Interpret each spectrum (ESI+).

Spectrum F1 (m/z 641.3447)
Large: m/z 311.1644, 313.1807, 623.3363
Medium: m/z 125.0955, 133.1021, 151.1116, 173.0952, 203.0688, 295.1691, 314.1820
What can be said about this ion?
Ion formula probably C40H49O7+. (p = 0.57). Retention 12.1 min.
Assigned peaks: 623.3363 C40H47O6+ (loss of H2O) | 313.1807 C20H25O3+ | 311.1644 C20H23O3+ | 295.1691 C20H23O2+ | 173.0952 C12H13O+ | 151.1116 C10H15O+ | 133.1021 C10H13+ | 125.0955 C8H13O+

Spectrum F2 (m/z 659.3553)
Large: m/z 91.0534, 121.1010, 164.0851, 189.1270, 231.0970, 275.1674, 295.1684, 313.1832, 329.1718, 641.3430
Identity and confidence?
Ion formula probably C40H51O8+. This ion alone may not settle the call. Retention 12.1 min.

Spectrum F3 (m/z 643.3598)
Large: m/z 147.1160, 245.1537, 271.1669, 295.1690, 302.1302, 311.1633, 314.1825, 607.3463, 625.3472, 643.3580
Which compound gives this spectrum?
Not annotated. Retention 12.1 min.

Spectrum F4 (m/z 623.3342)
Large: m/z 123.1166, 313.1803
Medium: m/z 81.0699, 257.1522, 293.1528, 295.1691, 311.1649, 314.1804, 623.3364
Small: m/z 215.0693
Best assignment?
Ion formula probably C40H47O6+. This ion alone may not settle the call. (p = 0.79). Retention 12.0 min.
Assigned peaks: 623.3364 C40H47O6+ precursor | 313.1803 C20H25O3+ | 311.1649 C20H23O3+ | 295.1691 C20H23O2+ | 293.1528 C20H21O2+ | 123.1166 C9H15+ | 81.0699 C6H9+

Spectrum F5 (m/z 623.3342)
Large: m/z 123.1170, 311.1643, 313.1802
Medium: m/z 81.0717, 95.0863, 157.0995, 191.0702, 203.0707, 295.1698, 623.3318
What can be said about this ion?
Ion formula probably C40H47O6+. This ion alone may not settle the call. (p = 0.78). Retention 12.0 min.
Assigned peaks: 623.3318 C40H47O6+ precursor | 313.1802 C20H25O3+ | 311.1643 C20H23O3+ | 295.1698 C20H23O2+ | 203.0707 C12H11O3+ | 191.0702 C11H11O3+ | 123.1170 C9H15+ | 95.0863 C7H11+

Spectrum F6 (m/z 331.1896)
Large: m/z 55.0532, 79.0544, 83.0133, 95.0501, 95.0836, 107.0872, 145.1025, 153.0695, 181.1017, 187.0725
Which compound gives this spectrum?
Ion C20H27O4+, likely [M+H]+ of C20H26O4; structure open. Retention 12.1 min.

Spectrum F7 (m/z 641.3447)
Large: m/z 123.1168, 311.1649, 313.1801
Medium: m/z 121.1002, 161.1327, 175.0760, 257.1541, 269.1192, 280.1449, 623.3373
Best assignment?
Ion formula probably C40H49O7+. (p = 0.54). Retention 12.0 min.
Assigned peaks: 623.3373 C40H47O6+ (loss of H2O) | 313.1801 C20H25O3+ | 311.1649 C20H23O3+ | 280.1449 C19H20O2+• | 257.1541 C17H21O2+ | 175.0760 C11H11O2+ | 161.1327 C12H17+ | 123.1168 C9H15+

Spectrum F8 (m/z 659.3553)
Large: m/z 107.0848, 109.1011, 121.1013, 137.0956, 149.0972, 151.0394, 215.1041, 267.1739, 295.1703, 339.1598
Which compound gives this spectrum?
Ion formula probably C40H51O8+. This ion alone may not settle the call. (p = 0.74). Retention 12.0 min.
Assigned peaks: 339.1598 C21H23O4+ | 295.1703 C20H23O2+ | 267.1739 C19H23O+ | 151.0394 C8H7O3+ | 137.0956 C9H13O+ | 121.1013 C9H13+ | 109.1011 C8H13+ | 107.0848 C8H11+

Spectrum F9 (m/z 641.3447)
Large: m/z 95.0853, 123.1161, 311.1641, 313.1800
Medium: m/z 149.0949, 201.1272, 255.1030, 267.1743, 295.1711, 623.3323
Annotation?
Ion formula probably C40H49O7+. A better scan would help confirm this. (p = 0.79). Retention 12.0 min.
Assigned peaks: 313.1800 C20H25O3+ | 311.1641 C20H23O3+ | 267.1743 C19H23O+ | 201.1272 C14H17O+ | 123.1161 C9H15+ | 95.0853 C7H11+

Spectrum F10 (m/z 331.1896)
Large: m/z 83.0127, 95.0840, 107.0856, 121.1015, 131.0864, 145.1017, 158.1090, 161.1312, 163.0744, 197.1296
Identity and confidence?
Ion C20H27O4+, likely [M+H]+ of C20H26O4; structure open. Retention 12.1 min.

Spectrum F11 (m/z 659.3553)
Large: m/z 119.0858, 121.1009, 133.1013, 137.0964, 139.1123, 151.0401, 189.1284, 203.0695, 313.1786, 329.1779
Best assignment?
Ion formula probably C40H51O8+. This ion alone may not settle the call. (p = 0.67). Retention 12.0 min.
Assigned peaks: 313.1786 C20H25O3+ | 203.0695 C12H11O3+ | 189.1284 C13H17O+ | 139.1123 C9H15O+ | 137.0964 C9H13O+ | 133.1013 C10H13+ | 121.1009 C9H13+ | 119.0858 C9H11+

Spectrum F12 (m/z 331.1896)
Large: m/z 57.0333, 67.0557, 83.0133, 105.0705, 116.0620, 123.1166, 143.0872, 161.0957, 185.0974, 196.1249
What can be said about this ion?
Ion C20H27O4+, likely [M+H]+ of C20H26O4; structure open. (p = 0.74). Retention 12.1 min.
Assigned peaks: 196.1249 C15H16+• | 161.0957 C11H13O+ | 123.1166 C9H15+ | 116.0620 C9H8+• | 105.0705 C8H9+ | 83.0133 C4H3O2+ | 57.0333 C3H5O+

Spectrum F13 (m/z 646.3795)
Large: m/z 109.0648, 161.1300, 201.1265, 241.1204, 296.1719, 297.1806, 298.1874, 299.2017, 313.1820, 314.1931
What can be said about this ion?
By mass alone: 109.0648 C7H9O+. Tentative formulas, best first: C36H53N3NaO6+ (91% of fragment height). Retention 12.1 min.

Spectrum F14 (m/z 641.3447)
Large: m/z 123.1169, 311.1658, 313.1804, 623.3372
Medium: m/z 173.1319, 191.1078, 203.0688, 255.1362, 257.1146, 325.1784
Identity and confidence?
Ion formula probably C40H49O7+. (p = 0.81). Retention 12.0 min.
Assigned peaks: 623.3372 C40H47O6+ (loss of H2O) | 313.1804 C20H25O3+ | 311.1658 C20H23O3+ | 173.1319 C13H17+ | 123.1169 C9H15+

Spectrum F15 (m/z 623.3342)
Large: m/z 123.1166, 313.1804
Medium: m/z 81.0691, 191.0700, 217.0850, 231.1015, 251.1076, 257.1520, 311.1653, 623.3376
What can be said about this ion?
Ion formula probably C40H47O6+. This ion alone may not settle the call. (p = 0.79). Retention 12.0 min.
Assigned peaks: 623.3376 C40H47O6+ precursor | 313.1804 C20H25O3+ | 311.1653 C20H23O3+ | 251.1076 C17H15O2+ | 231.1015 C14H15O3+ | 191.0700 C11H11O3+ | 123.1166 C9H15+ | 81.0691 C6H9+

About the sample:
Source: Sandwithia guyanensis
Instrument: 6520 Quadrupole Time-of-Flight LC/MS
Preparation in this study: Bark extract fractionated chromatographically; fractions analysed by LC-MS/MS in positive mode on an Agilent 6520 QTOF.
Fraction: F9
Material: bark
Title: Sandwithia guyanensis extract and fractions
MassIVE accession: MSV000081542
